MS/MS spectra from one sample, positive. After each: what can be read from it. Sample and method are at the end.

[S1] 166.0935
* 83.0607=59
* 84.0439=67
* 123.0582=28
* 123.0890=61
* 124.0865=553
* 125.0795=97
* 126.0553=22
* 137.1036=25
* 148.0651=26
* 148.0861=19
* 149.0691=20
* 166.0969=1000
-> By mass alone: 84.0439 C4H6NO+, 83.0607 C4H7N2+. RT = 9.6 min

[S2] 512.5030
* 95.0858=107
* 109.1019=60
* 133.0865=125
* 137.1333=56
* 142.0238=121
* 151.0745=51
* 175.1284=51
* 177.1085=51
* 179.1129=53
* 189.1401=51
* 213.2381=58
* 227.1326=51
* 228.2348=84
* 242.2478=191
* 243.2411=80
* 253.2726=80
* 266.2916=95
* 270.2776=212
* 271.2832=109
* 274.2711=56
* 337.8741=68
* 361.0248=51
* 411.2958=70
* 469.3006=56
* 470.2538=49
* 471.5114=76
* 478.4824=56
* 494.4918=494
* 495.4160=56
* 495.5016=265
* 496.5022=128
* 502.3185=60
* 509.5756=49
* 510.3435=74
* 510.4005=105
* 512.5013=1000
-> Tentatively the lipid Cer 32:0;O2 (C32H65NO3, [M+H]+). RT = 9.5 min

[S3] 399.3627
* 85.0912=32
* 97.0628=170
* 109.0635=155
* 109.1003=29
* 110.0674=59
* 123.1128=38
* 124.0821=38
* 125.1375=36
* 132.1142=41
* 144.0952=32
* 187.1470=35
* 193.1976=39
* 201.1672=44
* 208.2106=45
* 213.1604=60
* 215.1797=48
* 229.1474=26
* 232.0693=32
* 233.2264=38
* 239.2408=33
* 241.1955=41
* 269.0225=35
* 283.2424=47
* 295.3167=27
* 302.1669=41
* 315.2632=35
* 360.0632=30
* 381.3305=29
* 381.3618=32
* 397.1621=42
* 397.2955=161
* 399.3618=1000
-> Composition C28H47O+; not identified further. This scan alone may not settle the call. RT = 9.6 min

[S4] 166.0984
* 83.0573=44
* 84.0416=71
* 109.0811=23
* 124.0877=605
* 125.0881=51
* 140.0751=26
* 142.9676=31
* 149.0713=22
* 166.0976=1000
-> Ion formula probably C8H12N3O+. This scan alone may not settle the call. RT = 9.4 min

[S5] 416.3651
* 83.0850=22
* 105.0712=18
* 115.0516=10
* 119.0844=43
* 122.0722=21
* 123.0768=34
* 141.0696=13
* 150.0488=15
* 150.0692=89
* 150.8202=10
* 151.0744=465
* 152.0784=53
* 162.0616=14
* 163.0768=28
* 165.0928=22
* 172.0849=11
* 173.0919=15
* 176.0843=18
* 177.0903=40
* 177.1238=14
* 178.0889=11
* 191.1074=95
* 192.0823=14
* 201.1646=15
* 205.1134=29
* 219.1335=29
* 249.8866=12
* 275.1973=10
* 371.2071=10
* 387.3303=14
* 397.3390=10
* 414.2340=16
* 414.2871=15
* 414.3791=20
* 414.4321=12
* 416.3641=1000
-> Candidate ion formulas, none certain: C24H51NO2P+ 0.13. By mass alone: 119.0844 C9H11+. RT = 9.4 min

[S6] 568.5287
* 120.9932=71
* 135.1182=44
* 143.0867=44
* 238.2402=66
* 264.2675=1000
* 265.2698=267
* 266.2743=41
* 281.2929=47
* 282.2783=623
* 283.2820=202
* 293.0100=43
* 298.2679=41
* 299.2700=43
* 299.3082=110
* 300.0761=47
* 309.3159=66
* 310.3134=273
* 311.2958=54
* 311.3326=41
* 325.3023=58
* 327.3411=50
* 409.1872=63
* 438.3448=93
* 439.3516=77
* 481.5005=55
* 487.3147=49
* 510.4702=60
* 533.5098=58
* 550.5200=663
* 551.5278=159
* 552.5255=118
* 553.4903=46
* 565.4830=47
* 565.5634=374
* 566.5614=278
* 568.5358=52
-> Tentatively the lipid Cer 35:1;O3 (C35H69NO4, [M+H]+). This scan alone may not settle the call. (p = 0.85). RT = 9.4 min.
Peak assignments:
550.5200 C35H68NO3+ (loss of H2O)
309.3159 C21H41O+
282.2783 C18H36NO+
264.2675 C18H34N+

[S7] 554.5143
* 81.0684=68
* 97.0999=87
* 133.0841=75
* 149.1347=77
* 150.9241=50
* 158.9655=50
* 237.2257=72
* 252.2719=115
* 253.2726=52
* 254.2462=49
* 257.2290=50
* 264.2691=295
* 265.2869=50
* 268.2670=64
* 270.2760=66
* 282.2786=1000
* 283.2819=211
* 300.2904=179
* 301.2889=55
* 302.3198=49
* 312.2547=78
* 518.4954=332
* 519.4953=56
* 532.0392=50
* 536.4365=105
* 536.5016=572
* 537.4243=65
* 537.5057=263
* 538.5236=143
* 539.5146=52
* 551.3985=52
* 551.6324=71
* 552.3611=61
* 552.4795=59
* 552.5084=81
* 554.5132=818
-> C34H68NO4+; most likely C34H67NO4 as [M+H]+. No structure assigned. Likely class: Sphingolipids. (p = 0.91). RT = 9.5 min.
Peak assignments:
554.5132 C34H68NO4+ precursor
536.5016 C34H66NO3+ (loss of H2O)
518.4954 C34H64NO2+ (loss of 2 H2O)
301.2889 C22H37+
300.2904 C18H38NO2+
282.2786 C18H36NO+
265.2869 C19H37+
264.2691 C18H34N+
254.2462 C16H32NO+

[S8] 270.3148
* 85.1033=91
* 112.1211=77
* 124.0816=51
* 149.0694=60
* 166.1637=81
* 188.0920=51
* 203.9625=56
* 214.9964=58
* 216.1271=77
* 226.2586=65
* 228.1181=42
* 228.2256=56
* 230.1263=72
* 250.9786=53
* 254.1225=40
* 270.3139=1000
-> Composition C18H40N+; not identified further. This scan alone may not settle the call. RT = 9.5 min

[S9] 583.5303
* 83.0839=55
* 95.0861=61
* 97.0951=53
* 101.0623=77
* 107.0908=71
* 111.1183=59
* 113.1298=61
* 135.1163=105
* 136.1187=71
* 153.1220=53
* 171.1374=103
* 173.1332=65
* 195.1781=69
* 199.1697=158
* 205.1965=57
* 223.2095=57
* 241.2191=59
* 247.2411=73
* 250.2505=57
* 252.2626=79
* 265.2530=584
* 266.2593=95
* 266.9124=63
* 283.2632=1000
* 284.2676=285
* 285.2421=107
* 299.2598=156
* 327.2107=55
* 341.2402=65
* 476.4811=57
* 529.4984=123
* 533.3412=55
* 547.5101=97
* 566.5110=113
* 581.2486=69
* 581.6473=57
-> C36H71O5+; most likely C36H70O5 as [M+H]+. No structure assigned. (p = 0.77). RT = 9.5 min.
Peak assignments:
547.5101 C36H67O3+ (loss of 2 H2O)
529.4984 C36H65O2+ (loss of 3 H2O)
285.2421 C17H33O3+
283.2632 C18H35O2+
265.2530 C18H33O+
247.2411 C18H31+
199.1697 C12H23O2+
171.1374 C10H19O2+
135.1163 C10H15+
95.0861 C7H11+
Candidates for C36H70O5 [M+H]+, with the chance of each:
12-(7-hydroxyoctadecanoyloxy)octadecanoic acid, CCCCCCCCCCCC(O)CCCCCC(=O)OC(CCCCCC)CCCCCCCCCCC(=O)O, p=0.21
12-(12-hydroxyoctadecanoyloxy)octadecanoic acid, CCCCCCC(O)CCCCCCCCCCC(=O)OC(CCCCCC)CCCCCCCCCCC(=O)O, p=0.17
not listed, p=0.62

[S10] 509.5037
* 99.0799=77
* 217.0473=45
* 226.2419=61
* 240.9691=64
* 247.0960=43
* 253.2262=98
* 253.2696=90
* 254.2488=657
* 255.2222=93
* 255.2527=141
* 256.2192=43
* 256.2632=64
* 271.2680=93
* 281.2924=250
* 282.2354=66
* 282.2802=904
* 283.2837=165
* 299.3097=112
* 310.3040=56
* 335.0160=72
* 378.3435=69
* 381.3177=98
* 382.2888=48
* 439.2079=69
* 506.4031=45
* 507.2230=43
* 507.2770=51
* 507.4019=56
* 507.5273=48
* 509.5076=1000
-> Candidate ion formulas, none certain: C32H65N2O2+ 0.30. RT = 9.7 min

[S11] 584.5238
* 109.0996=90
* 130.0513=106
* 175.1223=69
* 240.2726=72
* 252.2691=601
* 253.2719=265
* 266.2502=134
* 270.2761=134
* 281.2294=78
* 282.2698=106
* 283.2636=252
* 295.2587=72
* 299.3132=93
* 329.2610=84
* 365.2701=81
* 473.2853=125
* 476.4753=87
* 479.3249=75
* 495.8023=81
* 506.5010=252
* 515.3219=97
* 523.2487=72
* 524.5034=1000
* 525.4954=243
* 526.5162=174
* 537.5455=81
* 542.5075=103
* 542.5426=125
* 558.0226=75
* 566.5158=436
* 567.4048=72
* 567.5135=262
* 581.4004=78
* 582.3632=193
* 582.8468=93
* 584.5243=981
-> Tentatively the lipid Cer 35:1;O4 (C35H69NO5, [M+H]+). (p = 0.58). RT = 9.6 min.
Peak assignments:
584.5243 C35H70NO5+ precursor
566.5158 C35H68NO4+ (loss of H2O)
526.5162 C33H68NO3+ (loss of C2H2O2)
524.5034 C33H66NO3+ (loss of C2H4O2)
283.2636 C18H35O2+
252.2691 C17H34N+

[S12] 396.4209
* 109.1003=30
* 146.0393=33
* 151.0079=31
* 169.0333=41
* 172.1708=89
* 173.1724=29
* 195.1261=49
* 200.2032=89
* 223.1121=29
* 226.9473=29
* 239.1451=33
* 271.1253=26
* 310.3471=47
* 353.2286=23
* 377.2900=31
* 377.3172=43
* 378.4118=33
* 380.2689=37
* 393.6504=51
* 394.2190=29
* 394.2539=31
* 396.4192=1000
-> Ion formula probably C26H54NO+. This scan alone may not settle the call. RT = 9.4 min

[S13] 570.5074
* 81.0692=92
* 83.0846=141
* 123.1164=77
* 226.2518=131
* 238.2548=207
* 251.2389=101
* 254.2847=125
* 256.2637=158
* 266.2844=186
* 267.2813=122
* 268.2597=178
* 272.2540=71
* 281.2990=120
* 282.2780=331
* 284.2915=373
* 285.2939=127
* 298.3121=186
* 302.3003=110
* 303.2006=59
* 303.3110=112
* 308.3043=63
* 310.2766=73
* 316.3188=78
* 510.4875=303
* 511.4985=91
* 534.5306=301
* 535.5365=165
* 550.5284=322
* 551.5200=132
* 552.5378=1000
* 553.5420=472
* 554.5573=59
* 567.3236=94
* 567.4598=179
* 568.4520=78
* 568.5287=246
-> Ion formula probably C34H68NO5+. This scan alone may not settle the call. RT = 9.6 min

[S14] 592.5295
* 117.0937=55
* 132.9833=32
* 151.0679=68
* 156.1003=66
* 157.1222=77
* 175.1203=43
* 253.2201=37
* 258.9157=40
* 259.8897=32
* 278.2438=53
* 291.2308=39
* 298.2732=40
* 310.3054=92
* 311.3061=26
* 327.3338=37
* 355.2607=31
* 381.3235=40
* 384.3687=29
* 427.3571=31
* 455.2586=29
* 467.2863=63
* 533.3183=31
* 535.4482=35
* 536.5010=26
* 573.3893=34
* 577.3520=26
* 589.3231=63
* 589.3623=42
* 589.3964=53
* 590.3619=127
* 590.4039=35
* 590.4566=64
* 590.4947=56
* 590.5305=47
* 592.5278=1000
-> Ion formula probably C37H70NO4+. This scan alone may not settle the call. RT = 9.7 min

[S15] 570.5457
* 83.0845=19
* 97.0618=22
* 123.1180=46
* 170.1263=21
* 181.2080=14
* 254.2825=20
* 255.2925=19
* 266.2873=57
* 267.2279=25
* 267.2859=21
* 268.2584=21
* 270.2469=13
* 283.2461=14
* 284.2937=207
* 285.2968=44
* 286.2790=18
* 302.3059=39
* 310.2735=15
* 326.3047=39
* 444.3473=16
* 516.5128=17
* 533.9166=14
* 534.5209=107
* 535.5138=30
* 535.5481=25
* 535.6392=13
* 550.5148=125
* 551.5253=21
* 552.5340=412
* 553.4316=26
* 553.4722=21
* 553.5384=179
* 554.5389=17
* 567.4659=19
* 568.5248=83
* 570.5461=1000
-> C35H72NO4+; most likely C35H71NO4 as [M+H]+. No structure assigned. This scan alone may not settle the call. (p = 0.86). RT = 9.6 min.
Peak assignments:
570.5461 C35H72NO4+ precursor
552.5340 C35H70NO3+ (loss of H2O)
534.5209 C35H68NO2+ (loss of 2 H2O)
516.5128 C35H66NO+ (loss of 3 H2O)
326.3047 C20H40NO2+
302.3059 C18H40NO2+
284.2937 C18H38NO+
254.2825 C17H36N+
83.0845 C6H11+

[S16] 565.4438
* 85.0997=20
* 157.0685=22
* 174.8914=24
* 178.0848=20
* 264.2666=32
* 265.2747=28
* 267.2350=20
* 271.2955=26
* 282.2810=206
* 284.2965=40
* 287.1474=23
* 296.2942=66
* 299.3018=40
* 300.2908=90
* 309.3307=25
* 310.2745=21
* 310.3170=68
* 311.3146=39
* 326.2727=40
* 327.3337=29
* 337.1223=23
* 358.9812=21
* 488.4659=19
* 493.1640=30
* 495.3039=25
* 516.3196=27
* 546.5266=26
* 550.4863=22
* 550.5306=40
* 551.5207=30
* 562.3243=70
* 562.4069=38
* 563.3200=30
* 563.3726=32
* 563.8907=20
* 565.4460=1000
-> Ion formula probably C32H62NaO6+. Another ion of the same compound would help confirm this. RT = 9.7 min

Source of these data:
Species: Homo sapiens
MS platform: maXis impact HD
Preparation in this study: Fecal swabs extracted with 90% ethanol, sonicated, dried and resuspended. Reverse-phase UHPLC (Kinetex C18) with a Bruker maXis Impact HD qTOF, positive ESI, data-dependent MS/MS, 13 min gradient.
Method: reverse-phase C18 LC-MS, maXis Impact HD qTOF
Material: stool (fecal swab)
Extract: 90% ethanol-water
Project: American Gut Phase 1 - Metabolomics
Keywords: human, stool, fecal, metabolome
Accession: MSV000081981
